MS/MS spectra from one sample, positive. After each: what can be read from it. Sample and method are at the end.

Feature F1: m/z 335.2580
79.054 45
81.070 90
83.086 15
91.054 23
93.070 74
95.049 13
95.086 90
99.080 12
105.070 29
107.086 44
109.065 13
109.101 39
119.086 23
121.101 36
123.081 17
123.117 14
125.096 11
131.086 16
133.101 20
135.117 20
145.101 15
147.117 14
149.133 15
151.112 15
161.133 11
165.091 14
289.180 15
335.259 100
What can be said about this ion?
A weak lead: MG 18:3, C21H36O4, [M+H-H2O]+. Estimated probability 0.68. tR 12.1 min.
Peak formulas, by exact mass: 335.259 C21H35O3+ (precursor) | 165.091 C10H13O2+ | 161.133 C12H17+ | 151.112 C10H15O+ | 149.133 C11H17+ | 147.117 C11H15+ | 145.101 C11H13+ | 135.117 C10H15+ | 133.101 C10H13+ | 131.086 C10H11+ | 125.096 C8H13O+ | 123.117 C9H15+ | 123.081 C8H11O+ | 121.101 C9H13+ | 119.086 C9H11+ | 109.101 C8H13+ | 109.065 C7H9O+ | 107.086 C8H11+ | 105.070 C8H9+ | 99.080 C6H11O+ | 95.086 C7H11+ | 95.049 C6H7O+ | 93.070 C7H9+ | 91.054 C7H7+ | 83.086 C6H11+ | 81.070 C6H9+ | 79.054 C6H7+

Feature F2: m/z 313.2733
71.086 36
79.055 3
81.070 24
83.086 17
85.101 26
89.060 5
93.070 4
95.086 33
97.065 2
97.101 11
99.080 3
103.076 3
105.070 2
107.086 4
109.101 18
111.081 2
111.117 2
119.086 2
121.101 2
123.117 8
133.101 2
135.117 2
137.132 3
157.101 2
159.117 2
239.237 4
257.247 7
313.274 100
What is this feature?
Probably MG 16:0, C19H38O4, as [M+H-H2O]+. Estimated probability 0.78. tR 12.2 min.
Peak formulas, by exact mass: 313.274 C19H37O3+ (precursor) | 257.247 C16H33O2+ loss of C3H4O | 239.237 C16H31O+ loss of C3H6O2 | 159.117 C12H15+ | 137.132 C10H17+ | 135.117 C10H15+ | 133.101 C10H13+ | 123.117 C9H15+ | 121.101 C9H13+ | 119.086 C9H11+ | 111.117 C8H15+ | 111.081 C7H11O+ | 109.101 C8H13+ | 107.086 C8H11+ | 105.070 C8H9+ | 103.076 C5H11O2+ | 99.080 C6H11O+ | 97.101 C7H13+ | 97.065 C6H9O+ | 95.086 C7H11+ | 93.070 C7H9+ | 85.101 C6H13+ | 83.086 C6H11+ | 81.070 C6H9+ | 79.055 C6H7+ | 71.086 C5H11+

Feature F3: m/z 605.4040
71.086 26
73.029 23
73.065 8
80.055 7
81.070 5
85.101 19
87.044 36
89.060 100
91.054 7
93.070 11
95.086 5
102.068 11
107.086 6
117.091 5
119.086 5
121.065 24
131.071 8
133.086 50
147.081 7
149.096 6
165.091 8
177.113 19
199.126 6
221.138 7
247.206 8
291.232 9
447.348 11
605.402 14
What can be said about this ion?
Ion formula probably C35H57O8+. The call may need more than this one scan. Estimated probability 0.58. tR 12.2 min.
Peak formulas, by exact mass: 605.402 C35H57O8+ (precursor) | 447.348 C28H47O4+ | 291.232 C19H31O2+ | 247.206 C17H27O+ | 165.091 C10H13O2+ | 149.096 C10H13O+ | 147.081 C10H11O+ | 131.071 C6H11O3+ | 121.065 C8H9O+ | 119.086 C9H11+ | 117.091 C6H13O2+ | 107.086 C8H11+ | 95.086 C7H11+ | 93.070 C7H9+ | 91.054 C7H7+ | 87.044 C4H7O2+ | 85.101 C6H13+ | 81.070 C6H9+ | 73.065 C4H9O+ | 73.029 C3H5O2+ | 71.086 C5H11+

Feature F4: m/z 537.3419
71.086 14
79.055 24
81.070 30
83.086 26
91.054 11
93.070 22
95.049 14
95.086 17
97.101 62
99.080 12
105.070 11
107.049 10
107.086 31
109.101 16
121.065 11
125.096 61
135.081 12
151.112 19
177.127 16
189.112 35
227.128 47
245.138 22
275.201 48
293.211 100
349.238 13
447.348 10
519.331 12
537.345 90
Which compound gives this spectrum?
Ion formula probably C30H49O8+. A better scan would help confirm this. Estimated probability 0.87. tR 12.2 min.
Peak formulas, by exact mass: 537.345 C30H49O8+ (precursor) | 519.331 C30H47O7+ loss of H2O | 447.348 C28H47O4+ loss of C2H2O4 | 349.238 C21H33O4+ | 293.211 C18H29O3+ | 275.201 C18H27O2+ | 245.138 C12H21O5+ | 227.128 C12H19O4+ | 189.112 C9H17O4+ | 177.127 C12H17O+ | 151.112 C10H15O+ | 135.081 C9H11O+ | 125.096 C8H13O+ | 121.065 C8H9O+ | 109.101 C8H13+ | 107.086 C8H11+ | 107.049 C7H7O+ | 105.070 C8H9+ | 99.080 C6H11O+ | 97.101 C7H13+ | 95.086 C7H11+ | 95.049 C6H7O+ | 93.070 C7H9+ | 91.054 C7H7+ | 83.086 C6H11+ | 81.070 C6H9+ | 79.055 C6H7+ | 71.086 C5H11+

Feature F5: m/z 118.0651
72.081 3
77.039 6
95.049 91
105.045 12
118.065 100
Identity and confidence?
Ion formula probably C8H8N+. tR 12.2 min.

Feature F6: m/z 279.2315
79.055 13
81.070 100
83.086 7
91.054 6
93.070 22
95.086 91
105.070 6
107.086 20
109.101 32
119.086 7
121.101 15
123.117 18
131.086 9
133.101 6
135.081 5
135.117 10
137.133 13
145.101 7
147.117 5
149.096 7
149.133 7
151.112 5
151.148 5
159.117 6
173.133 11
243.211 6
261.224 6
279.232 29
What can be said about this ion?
Probably FA 18:3, C18H30O2, as [M+H]+. Estimated probability 0.83. tR 12.2 min.
Peak formulas, by exact mass: 279.232 C18H31O2+ (precursor) | 243.211 C18H27+ loss of 2 H2O | 151.148 C11H19+ | 151.112 C10H15O+ | 149.133 C11H17+ | 149.096 C10H13O+ | 147.117 C11H15+ | 145.101 C11H13+ | 137.133 C10H17+ | 135.117 C10H15+ | 135.081 C9H11O+ | 133.101 C10H13+ | 131.086 C10H11+ | 123.117 C9H15+ | 121.101 C9H13+ | 119.086 C9H11+ | 109.101 C8H13+ | 107.086 C8H11+ | 105.070 C8H9+ | 95.086 C7H11+ | 93.070 C7H9+ | 91.054 C7H7+ | 83.086 C6H11+ | 81.070 C6H9+ | 79.055 C6H7+

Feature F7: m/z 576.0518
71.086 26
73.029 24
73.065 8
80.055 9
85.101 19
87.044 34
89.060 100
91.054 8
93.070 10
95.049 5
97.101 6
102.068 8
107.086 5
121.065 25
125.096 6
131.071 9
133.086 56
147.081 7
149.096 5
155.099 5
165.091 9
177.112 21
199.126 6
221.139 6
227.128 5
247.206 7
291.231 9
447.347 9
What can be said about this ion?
Formula candidates: C17H24NO17P2+, score 0.27. Fragments with one fitting formula: 149.096 C10H13O+, 133.086 C6H13O3+, 131.071 C6H11O3+, 125.096 C8H13O+, 121.065 C8H9O+, 97.101 C7H13+, 95.049 C6H7O+, 93.070 C7H9+, 91.054 C7H7+, 89.060 C4H9O2+, 87.044 C4H7O2+, 85.101 C6H13+, 73.065 C4H9O+, 73.029 C3H5O2+, 71.086 C5H11+. Often a marker: 133.086 (polyethylene glycol unit), 89.060 (polyethylene glycol unit); isomers are possible. tR 12.3 min.

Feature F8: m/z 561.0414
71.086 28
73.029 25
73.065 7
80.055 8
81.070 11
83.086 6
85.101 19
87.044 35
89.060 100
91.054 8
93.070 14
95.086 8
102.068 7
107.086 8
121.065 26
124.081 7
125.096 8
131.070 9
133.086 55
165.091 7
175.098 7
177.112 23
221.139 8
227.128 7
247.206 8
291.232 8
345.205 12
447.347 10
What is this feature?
Fragments with one fitting formula: 133.086 C6H13O3+, 131.070 C6H11O3+, 125.096 C8H13O+, 121.065 C8H9O+, 107.086 C8H11+, 95.086 C7H11+, 93.070 C7H9+, 91.054 C7H7+, 89.060 C4H9O2+, 87.044 C4H7O2+, 85.101 C6H13+, 83.086 C6H11+, 81.070 C6H9+, 73.065 C4H9O+, 73.029 C3H5O2+, 71.086 C5H11+. Often a marker: 133.086 (polyethylene glycol unit), 89.060 (polyethylene glycol unit); isomers are possible. tR 12.3 min.

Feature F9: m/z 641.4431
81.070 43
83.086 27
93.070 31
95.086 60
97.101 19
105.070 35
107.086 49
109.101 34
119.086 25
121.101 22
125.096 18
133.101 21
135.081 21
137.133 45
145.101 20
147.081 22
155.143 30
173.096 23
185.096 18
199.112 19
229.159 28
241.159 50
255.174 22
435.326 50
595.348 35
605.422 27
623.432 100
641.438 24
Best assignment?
Ion formula probably C39H61O7+. Another ion of the same compound would help confirm this. Estimated probability 0.73. tR 12.3 min.
Peak formulas, by exact mass: 641.438 C39H61O7+ (precursor) | 623.432 C39H59O6+ loss of H2O | 605.422 C39H57O5+ loss of 2 H2O | 435.326 C30H43O2+ | 255.174 C18H23O+ | 241.159 C17H21O+ | 229.159 C16H21O+ | 199.112 C14H15O+ | 185.096 C13H13O+ | 173.096 C12H13O+ | 155.143 C10H19O+ | 147.081 C10H11O+ | 145.101 C11H13+ | 137.133 C10H17+ | 135.081 C9H11O+ | 133.101 C10H13+ | 125.096 C8H13O+ | 121.101 C9H13+ | 119.086 C9H11+ | 109.101 C8H13+ | 107.086 C8H11+ | 105.070 C8H9+ | 97.101 C7H13+ | 95.086 C7H11+ | 93.070 C7H9+ | 83.086 C6H11+ | 81.070 C6H9+

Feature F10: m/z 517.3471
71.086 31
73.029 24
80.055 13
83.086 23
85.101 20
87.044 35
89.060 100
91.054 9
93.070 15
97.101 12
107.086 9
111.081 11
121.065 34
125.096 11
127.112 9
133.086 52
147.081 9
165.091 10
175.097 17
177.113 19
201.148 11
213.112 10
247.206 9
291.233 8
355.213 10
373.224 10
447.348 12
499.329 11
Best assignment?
Formula candidates: C26H49N2O8+, score 0.08. Fragments with one fitting formula: 133.086 C6H13O3+, 127.112 C8H15O+, 125.096 C8H13O+, 121.065 C8H9O+, 111.081 C7H11O+, 107.086 C8H11+, 97.101 C7H13+, 93.070 C7H9+, 91.054 C7H7+, 89.060 C4H9O2+, 87.044 C4H7O2+, 85.101 C6H13+, 83.086 C6H11+, 73.029 C3H5O2+, 71.086 C5H11+. Often a marker: 133.086 (polyethylene glycol unit), 89.060 (polyethylene glycol unit); isomers are possible. tR 12.3 min.

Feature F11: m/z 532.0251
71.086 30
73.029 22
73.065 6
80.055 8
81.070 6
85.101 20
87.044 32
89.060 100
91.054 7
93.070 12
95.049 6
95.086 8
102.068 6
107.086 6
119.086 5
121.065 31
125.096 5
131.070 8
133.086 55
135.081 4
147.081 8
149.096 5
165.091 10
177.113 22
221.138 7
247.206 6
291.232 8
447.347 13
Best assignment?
Fragments with one fitting formula: 133.086 C6H13O3+, 131.070 C6H11O3+, 125.096 C8H13O+, 121.065 C8H9O+, 119.086 C9H11+, 107.086 C8H11+, 95.086 C7H11+, 95.049 C6H7O+, 93.070 C7H9+, 91.054 C7H7+, 89.060 C4H9O2+, 87.044 C4H7O2+, 85.101 C6H13+, 81.070 C6H9+, 73.065 C4H9O+, 73.029 C3H5O2+, 71.086 C5H11+. Often a marker: 133.086 (polyethylene glycol unit), 89.060 (polyethylene glycol unit); isomers are possible. tR 12.3 min.

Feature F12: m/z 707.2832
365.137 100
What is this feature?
Ion formula probably C40H44NaO10+. Estimated probability 0.90. tR 12.4 min.
Peak formulas, by exact mass: 365.137 C20H22NaO5+

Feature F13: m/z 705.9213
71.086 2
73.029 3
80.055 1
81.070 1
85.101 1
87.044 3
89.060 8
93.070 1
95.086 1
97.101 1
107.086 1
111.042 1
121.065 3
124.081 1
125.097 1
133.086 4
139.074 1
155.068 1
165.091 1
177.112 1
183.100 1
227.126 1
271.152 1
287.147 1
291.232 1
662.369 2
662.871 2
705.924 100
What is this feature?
Fragments with one fitting formula: 133.086 C6H13O3+, 125.097 C8H13O+, 121.065 C8H9O+, 107.086 C8H11+, 97.101 C7H13+, 95.086 C7H11+, 93.070 C7H9+, 89.060 C4H9O2+, 87.044 C4H7O2+, 85.101 C6H13+, 81.070 C6H9+, 73.029 C3H5O2+, 71.086 C5H11+. Often a marker: 133.086 (polyethylene glycol unit), 89.060 (polyethylene glycol unit); isomers are possible. tR 12.4 min.

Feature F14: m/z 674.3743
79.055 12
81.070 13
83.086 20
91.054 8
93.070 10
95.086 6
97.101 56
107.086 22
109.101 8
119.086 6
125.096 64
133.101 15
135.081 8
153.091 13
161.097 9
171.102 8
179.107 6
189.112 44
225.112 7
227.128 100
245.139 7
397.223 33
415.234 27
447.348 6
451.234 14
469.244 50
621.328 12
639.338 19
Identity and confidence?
Formula candidates: C33H56NO13+, score 0.58. The first would be C33H52O13 as [M+NH4]+. Under C33H56NO13+: main product ions: 639.338 C33H51O12+, 621.328 C33H49O11+, 469.244 C24H37O9+, 451.234 C24H35O8+, 447.348 C28H47O4+, 415.234 C21H35O8+, 397.223 C21H33O7+, 245.139 C12H21O5+, 227.128 C12H19O4+, 225.112 C12H17O4+, 189.112 C9H17O4+, 179.107 C11H15O2+, 171.102 C9H15O3+, 161.097 C11H13O+, 153.091 C9H13O2+, 135.081 C9H11O+, 133.101 C10H13+, 125.096 C8H13O+, 119.086 C9H11+, 109.101 C8H13+, 107.086 C8H11+, 97.101 C7H13+, 95.086 C7H11+, 93.070 C7H9+, 91.054 C7H7+, 83.086 C6H11+, 81.070 C6H9+, 79.055 C6H7+. Precursor loses H2O + NH3 to 639.338. tR 12.5 min.

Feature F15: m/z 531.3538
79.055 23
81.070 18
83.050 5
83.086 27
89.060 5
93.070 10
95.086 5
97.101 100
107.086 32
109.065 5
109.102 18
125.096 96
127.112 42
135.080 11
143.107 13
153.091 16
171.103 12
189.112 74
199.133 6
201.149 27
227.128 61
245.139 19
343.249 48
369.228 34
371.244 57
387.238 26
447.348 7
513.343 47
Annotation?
Ion formula probably C28H51O9+. tR 12.5 min.
Peak formulas, by exact mass: 513.343 C28H49O8+ loss of H2O | 387.238 C20H35O7+ | 371.244 C20H35O6+ | 369.228 C20H33O6+ | 343.249 C19H35O5+ | 245.139 C12H21O5+ | 227.128 C12H19O4+ | 201.149 C11H21O3+ | 199.133 C11H19O3+ | 189.112 C9H17O4+ | 171.103 C9H15O3+ | 153.091 C9H13O2+ | 143.107 C8H15O2+ | 135.080 C9H11O+ | 127.112 C8H15O+ | 125.096 C8H13O+ | 109.102 C8H13+ | 109.065 C7H9O+ | 107.086 C8H11+ | 97.101 C7H13+ | 95.086 C7H11+ | 93.070 C7H9+ | 89.060 C4H9O2+ | 83.086 C6H11+ | 83.050 C5H7O+ | 81.070 C6H9+ | 79.055 C6H7+

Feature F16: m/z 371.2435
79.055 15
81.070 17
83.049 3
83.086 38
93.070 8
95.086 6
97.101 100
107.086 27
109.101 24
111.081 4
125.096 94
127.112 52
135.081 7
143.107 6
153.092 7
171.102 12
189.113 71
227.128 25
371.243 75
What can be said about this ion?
Likely formula C20H34O6 ([M+H]+, ion C20H35O6+). Estimated probability 0.81. tR 12.6 min.
Peak formulas, by exact mass: 371.243 C20H35O6+ (precursor) | 227.128 C12H19O4+ | 189.113 C9H17O4+ | 171.102 C9H15O3+ | 153.092 C9H13O2+ | 143.107 C8H15O2+ | 135.081 C9H11O+ | 127.112 C8H15O+ | 125.096 C8H13O+ | 109.101 C8H13+ | 107.086 C8H11+ | 97.101 C7H13+ | 95.086 C7H11+ | 93.070 C7H9+ | 83.086 C6H11+ | 81.070 C6H9+ | 79.055 C6H7+

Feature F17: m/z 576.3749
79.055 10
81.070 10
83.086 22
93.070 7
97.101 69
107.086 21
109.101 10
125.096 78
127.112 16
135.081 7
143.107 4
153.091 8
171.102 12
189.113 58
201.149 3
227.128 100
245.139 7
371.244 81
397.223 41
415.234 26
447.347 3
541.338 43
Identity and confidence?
Ion formula probably C29H54NO10+. tR 12.6 min.
Peak formulas, by exact mass: 541.338 C29H49O9+ loss of H2O + NH3 | 415.234 C21H35O8+ | 371.244 C20H35O6+ | 245.139 C12H21O5+ | 227.128 C12H19O4+ | 189.113 C9H17O4+ | 171.102 C9H15O3+ | 153.091 C9H13O2+ | 135.081 C9H11O+ | 127.112 C8H15O+ | 125.096 C8H13O+ | 109.101 C8H13+ | 107.086 C8H11+ | 97.101 C7H13+ | 93.070 C7H9+ | 83.086 C6H11+ | 81.070 C6H9+ | 79.055 C6H7+

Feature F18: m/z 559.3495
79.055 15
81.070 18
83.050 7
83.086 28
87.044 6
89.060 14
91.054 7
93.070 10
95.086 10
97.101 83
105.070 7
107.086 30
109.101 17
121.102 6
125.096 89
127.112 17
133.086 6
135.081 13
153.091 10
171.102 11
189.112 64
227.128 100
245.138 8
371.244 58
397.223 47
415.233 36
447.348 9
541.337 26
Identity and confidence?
Ion formula probably C29H51O10+. tR 12.6 min.
Peak formulas, by exact mass: 541.337 C29H49O9+ loss of H2O | 447.348 C28H47O4+ | 415.233 C21H35O8+ | 397.223 C21H33O7+ | 371.244 C20H35O6+ | 245.138 C12H21O5+ | 227.128 C12H19O4+ | 189.112 C9H17O4+ | 171.102 C9H15O3+ | 153.091 C9H13O2+ | 135.081 C9H11O+ | 133.086 C6H13O3+ | 127.112 C8H15O+ | 125.096 C8H13O+ | 121.102 C9H13+ | 109.101 C8H13+ | 107.086 C8H11+ | 105.070 C8H9+ | 97.101 C7H13+ | 95.086 C7H11+ | 93.070 C7H9+ | 91.054 C7H7+ | 89.060 C4H9O2+ | 87.044 C4H7O2+ | 83.086 C6H11+ | 83.050 C5H7O+ | 81.070 C6H9+ | 79.055 C6H7+

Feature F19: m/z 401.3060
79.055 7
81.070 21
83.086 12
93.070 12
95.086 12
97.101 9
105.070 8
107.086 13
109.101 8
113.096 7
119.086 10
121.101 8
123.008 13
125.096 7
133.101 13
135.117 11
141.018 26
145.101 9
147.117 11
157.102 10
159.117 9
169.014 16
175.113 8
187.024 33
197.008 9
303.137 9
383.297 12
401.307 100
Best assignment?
Ion formula probably C26H41O3+. Estimated probability 0.86. tR 12.6 min.
Peak formulas, by exact mass: 401.307 C26H41O3+ (precursor) | 175.113 C12H15O+ | 159.117 C12H15+ | 157.102 C12H13+ | 147.117 C11H15+ | 145.101 C11H13+ | 135.117 C10H15+ | 133.101 C10H13+ | 125.096 C8H13O+ | 121.101 C9H13+ | 119.086 C9H11+ | 113.096 C7H13O+ | 109.101 C8H13+ | 107.086 C8H11+ | 105.070 C8H9+ | 97.101 C7H13+ | 95.086 C7H11+ | 93.070 C7H9+ | 83.086 C6H11+ | 81.070 C6H9+ | 79.055 C6H7+
Possible structures for C26H40O3 [M+H]+ (probability): Inecalcitol, CC(CC#CC(C)(C)O)C1CCC2C(=CC=C3CC(O)CC(O)C3)CCCC21C 17% | something else 83%

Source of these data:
Organism: Solanum lycopersicum
MS platform: Q Exactive
Method: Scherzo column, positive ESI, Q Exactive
Extract: methanol-water (1:1)
Material: Placenta
Project: Tomato Endophyte Positive Mode
